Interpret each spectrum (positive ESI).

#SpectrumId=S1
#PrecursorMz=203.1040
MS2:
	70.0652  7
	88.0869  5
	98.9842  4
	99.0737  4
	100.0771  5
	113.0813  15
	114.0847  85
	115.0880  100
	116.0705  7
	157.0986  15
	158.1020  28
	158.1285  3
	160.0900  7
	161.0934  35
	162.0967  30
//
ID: Neutral losses: C2H2O to 161.0934. Fragments with one fitting formula: 116.0705 C5H10NO2+, 88.0869 C3H10N3+, 70.0652 C4H8N+. The spectrum may be mixed. tR 66 s. Energy setting: 40.

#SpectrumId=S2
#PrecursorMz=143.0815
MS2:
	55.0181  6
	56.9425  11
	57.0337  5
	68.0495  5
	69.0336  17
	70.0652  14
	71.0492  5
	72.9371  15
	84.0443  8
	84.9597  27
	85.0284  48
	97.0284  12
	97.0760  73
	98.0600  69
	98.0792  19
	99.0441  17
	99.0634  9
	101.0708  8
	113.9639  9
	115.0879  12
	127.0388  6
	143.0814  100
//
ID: Neutral losses: C2H2O to 101.0708, CH3NO to 98.0600, CH2O2 to 97.0760. Fragments with one fitting formula: 101.0708 C4H9N2O+, 99.0441 C5H7O2+, 98.0600 C5H8NO+, 97.0760 C5H9N2+, 97.0284 C5H5O2+, 85.0284 C4H5O2+, 84.0443 C4H6NO+, 71.0492 C4H7O+, 70.0652 C4H8N+, 69.0336 C4H5O+, 68.0495 C4H6N+, 57.0337 C3H5O+, 55.0181 C3H3O+. Often a marker: 70.0652 (proline immonium); isomers are possible. tR 66 s. Energy setting: 40.

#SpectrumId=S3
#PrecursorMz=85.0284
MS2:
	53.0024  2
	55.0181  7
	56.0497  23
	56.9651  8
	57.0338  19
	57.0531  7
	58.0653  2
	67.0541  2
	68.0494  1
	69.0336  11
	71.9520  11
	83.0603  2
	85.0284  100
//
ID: Composition C4H5O2+; not identified further. tR 66 s. Energy setting: 40.

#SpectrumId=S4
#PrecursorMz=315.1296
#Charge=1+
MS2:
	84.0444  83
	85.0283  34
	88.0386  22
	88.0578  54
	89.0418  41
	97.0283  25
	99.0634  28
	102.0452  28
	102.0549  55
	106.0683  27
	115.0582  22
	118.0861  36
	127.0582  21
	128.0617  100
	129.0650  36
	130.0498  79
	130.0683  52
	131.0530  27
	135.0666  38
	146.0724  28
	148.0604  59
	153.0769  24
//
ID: Neutral losses: C6H10O5 to 153.0769, C6H12O6 to 135.0666. Fragments with one fitting formula: 153.0769 C6H9N4O+, 148.0604 C5H10NO4+, 135.0666 C6H7N4+, 130.0498 C5H8NO3+, 118.0861 C5H12NO2+, 102.0549 C4H8NO2+, 97.0283 C5H5O2+, 85.0283 C4H5O2+, 84.0444 C4H6NO+. Often a marker: 84.0444 (glutamate or glutamine fragment); isomers are possible. tR 67 s. Energy setting: 40.

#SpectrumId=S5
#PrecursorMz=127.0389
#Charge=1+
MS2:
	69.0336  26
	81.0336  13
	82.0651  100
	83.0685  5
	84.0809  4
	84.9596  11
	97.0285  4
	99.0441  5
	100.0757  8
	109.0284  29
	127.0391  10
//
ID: Best ion formula, uncertain: C6H7O3+. Another ion of the same compound would help confirm this. Much of the strong signal is not assigned to this ion. tR 67 s. Energy setting: 40.

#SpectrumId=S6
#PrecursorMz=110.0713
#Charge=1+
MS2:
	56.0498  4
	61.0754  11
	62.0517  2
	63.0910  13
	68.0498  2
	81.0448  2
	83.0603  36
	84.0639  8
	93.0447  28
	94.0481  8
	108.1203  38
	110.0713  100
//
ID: Neutral losses: NH3 to 93.0447, HCN to 83.0603. Fragments with one fitting formula: 93.0447 C5H5N2+, 83.0603 C4H7N2+, 81.0448 C4H5N2+, 68.0498 C4H6N+, 56.0498 C3H6N+. tR 67 s. Energy setting: 40.

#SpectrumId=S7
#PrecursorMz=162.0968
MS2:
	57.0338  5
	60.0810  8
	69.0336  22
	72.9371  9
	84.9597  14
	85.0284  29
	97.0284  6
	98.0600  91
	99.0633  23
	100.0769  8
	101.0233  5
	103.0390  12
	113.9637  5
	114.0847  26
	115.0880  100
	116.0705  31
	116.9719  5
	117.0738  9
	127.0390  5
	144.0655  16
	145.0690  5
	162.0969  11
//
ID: Fragments with one fitting formula: 60.0810 C3H10N+. The spectrum may be mixed. tR 67 s. Energy setting: 40.

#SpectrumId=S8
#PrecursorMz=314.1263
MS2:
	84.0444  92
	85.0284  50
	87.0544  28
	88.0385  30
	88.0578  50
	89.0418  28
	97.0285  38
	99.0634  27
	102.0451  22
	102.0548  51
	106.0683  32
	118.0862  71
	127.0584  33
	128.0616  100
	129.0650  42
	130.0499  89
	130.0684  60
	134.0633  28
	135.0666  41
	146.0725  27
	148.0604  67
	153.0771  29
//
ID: Neutral losses: C6H12O6 to 134.0633. Fragments with one fitting formula: 153.0771 C6H9N4O+, 148.0604 C5H10NO4+, 135.0666 C6H7N4+, 130.0499 C5H8NO3+, 118.0862 C5H12NO2+, 102.0548 C4H8NO2+, 97.0285 C5H5O2+, 85.0284 C4H5O2+, 84.0444 C4H6NO+. Often a marker: 84.0444 (glutamate or glutamine fragment); isomers are possible. tR 67 s. Energy setting: 40.

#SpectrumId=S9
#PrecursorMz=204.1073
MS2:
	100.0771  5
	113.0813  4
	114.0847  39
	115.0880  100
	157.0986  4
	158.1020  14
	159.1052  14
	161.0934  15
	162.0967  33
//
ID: Neutral losses: C2H2O to 162.0967, CH2O2 to 158.1020. tR 68 s. Energy setting: 40.

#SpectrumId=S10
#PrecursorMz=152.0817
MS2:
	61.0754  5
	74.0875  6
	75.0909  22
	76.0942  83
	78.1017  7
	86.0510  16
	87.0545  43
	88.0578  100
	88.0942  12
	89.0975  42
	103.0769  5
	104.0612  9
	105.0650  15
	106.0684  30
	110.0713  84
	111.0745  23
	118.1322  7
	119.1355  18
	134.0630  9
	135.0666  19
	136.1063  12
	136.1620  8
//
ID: Neutral losses: C2H2O to 110.0713. Fragments with one fitting formula: 110.0713 C5H8N3+. Often a marker: 110.0713 (histidine immonium); isomers are possible. The spectrum may be mixed. tR 68 s. Energy setting: 40.

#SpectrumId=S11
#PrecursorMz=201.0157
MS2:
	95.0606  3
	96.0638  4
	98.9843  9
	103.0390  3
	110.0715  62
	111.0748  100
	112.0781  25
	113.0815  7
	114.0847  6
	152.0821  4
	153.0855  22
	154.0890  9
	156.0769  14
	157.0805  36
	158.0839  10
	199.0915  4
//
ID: Not annotated. The spectrum may be mixed. tR 68 s. Energy setting: 40.

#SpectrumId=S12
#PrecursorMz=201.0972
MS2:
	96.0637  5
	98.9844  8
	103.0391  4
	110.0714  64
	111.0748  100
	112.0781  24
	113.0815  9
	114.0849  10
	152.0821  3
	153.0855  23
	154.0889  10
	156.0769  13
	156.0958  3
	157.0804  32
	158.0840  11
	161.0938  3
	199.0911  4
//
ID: Fragments with one fitting formula: 156.0769 C6H10N3O2+, 110.0714 C5H8N3+. Often a marker: 110.0714 (histidine immonium); isomers are possible. The spectrum may be mixed. tR 69 s. Energy setting: 40.

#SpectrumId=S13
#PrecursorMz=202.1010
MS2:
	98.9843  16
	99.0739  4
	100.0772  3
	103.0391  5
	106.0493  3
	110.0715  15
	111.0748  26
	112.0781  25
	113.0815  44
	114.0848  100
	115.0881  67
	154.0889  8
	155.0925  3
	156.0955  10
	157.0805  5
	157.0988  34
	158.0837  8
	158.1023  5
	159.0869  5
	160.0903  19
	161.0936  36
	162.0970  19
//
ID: Neutral losses: C2H2O to 160.0903, CH2O2 to 156.0955. Fragments with one fitting formula: 110.0715 C5H8N3+. Often a marker: 110.0715 (histidine immonium); isomers are possible. tR 69 s. Energy setting: 40.

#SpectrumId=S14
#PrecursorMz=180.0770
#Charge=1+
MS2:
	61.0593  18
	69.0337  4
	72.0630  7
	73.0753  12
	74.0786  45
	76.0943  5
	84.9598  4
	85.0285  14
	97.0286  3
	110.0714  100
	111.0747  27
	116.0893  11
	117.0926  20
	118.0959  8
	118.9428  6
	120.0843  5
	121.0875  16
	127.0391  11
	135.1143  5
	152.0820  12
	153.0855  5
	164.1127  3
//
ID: Fragments with one fitting formula: 152.0820 C7H10N3O+, 127.0391 C6H7O3+, 110.0714 C5H8N3+, 85.0285 C4H5O2+. Often a marker: 110.0714 (histidine immonium); isomers are possible. The spectrum may be mixed. tR 69 s. Energy setting: 40.

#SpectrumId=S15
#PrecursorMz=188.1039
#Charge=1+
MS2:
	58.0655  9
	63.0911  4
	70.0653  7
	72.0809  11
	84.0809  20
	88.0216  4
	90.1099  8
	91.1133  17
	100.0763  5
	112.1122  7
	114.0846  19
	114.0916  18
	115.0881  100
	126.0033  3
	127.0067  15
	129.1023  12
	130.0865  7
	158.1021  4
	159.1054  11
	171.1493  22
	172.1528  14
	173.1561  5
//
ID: Fragments with one fitting formula: 130.0865 C6H12NO2+, 129.1023 C6H13N2O+, 114.0916 C6H12NO+, 112.1122 C7H14N+, 84.0809 C5H10N+, 72.0809 C4H10N+, 70.0653 C4H8N+, 58.0655 C3H8N+. Often a marker: 84.0809 (lysine or pipecolate immonium); isomers are possible. The spectrum may be mixed. tR 69 s. Energy setting: 40.

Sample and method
Species: Caenorhabditis elegans
Treatment: heat shock
Method: positive mode
Extract: Unfractionated
Study: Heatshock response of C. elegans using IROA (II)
